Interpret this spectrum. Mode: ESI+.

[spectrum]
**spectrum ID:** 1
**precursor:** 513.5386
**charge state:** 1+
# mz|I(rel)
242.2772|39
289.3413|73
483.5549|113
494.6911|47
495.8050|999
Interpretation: Reads as inorganic or metal-containing ion. A better scan would help confirm this. (p = 0.78). Retention time: 19.8 min.

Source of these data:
Species: Homo sapiens
Instrument: LTQ Orbitrap Velos
Sample metadata: treatment: viral protein NSP9 plasmid; material: cells; time: 48 h; strain: HEK293T
Title: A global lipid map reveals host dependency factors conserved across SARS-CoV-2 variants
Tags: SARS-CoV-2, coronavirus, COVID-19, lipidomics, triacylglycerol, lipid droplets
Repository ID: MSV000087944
